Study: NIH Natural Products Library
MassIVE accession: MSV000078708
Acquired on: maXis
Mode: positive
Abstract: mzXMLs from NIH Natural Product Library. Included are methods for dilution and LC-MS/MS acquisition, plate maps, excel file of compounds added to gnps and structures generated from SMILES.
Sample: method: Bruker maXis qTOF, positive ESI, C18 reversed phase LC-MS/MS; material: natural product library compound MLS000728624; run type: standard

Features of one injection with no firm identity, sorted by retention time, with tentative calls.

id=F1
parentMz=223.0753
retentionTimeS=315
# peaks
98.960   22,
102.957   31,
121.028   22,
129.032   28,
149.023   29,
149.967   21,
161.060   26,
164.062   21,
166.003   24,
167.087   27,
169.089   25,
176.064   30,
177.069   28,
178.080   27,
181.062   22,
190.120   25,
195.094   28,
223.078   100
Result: Likely formula C15H10O2 ([M+H]+, ion C15H11O2+).

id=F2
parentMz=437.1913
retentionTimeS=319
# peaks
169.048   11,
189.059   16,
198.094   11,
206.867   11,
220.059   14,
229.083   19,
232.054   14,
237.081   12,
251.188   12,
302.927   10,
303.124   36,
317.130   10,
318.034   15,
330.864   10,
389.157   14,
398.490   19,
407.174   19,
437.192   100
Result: Tentative composition C24H30NaO6+. This scan alone may not settle the call.

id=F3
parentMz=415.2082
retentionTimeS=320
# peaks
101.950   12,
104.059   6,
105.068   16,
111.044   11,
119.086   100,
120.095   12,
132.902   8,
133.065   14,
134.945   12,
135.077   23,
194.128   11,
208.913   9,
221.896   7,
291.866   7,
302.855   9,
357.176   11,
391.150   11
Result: Likely formula C22H32O6 ([M+Na]+, ion C22H32NaO6+). This scan alone may not settle the call.
Ranked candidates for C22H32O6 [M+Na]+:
0.35 CC(=O)OC1(C)C(OC(=O)C2(C)OC2C)CCC2(C)CC(=O)C(=C(C)C)CC21
0.65 none of these
Peak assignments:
m/z 135.077 C7H12NaO+
m/z 133.065 C9H9O+
m/z 119.086 C9H11+
m/z 111.044 C6H7O2+

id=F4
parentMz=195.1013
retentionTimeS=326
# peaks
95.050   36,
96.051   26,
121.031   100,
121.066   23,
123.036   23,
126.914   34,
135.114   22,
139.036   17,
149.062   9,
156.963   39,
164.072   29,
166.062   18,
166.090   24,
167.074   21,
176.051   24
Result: Likely formula C11H14O3 ([M+H]+, ion C11H15O3+). Some main peaks are unassigned, so the spectrum may be mixed.

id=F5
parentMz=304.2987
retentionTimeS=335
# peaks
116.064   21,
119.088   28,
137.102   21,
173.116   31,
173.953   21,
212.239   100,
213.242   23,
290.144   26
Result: Tentative composition C21H38N+.

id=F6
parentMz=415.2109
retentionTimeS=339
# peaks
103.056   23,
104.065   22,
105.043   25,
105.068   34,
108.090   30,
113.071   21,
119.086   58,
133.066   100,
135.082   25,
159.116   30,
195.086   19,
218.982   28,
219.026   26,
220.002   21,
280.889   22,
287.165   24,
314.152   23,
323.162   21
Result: Tentative composition C24H31O6+.
Ranked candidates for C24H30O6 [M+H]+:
0.29 CCc1ccc(C2OC3COC(c4ccc(CC)cc4)OC3C(C(O)CO)O2)cc1
0.21 Dimethyldibenzylidene sorbitol, Cc1ccc(C2OC3COC(c4ccc(C)c(C)c4)OC3C(C(O)CO)O2)cc1C
0.50 none of these
Peak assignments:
m/z 323.162 C21H23O3+
m/z 287.165 C18H23O3+
m/z 195.086 C7H15O6+
m/z 159.116 C12H15+
m/z 135.082 C9H11O+
m/z 133.066 C9H9O+
m/z 119.086 C9H11+
m/z 103.056 C8H7+

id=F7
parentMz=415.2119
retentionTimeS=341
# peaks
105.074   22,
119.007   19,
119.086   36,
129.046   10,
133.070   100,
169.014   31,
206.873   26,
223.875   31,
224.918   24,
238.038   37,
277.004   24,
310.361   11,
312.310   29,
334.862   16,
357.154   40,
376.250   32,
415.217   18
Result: Tentative composition C24H31O6+. This scan alone may not settle the call. Some main peaks are unassigned, so the spectrum may be mixed.

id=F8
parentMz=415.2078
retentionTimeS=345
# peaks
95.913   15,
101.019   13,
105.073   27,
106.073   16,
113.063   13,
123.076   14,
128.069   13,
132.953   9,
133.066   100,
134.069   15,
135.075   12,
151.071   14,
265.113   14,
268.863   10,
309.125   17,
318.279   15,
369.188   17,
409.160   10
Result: Tentative composition C24H31O6+. This scan alone may not settle the call. Some main peaks are unassigned, so the spectrum may be mixed.
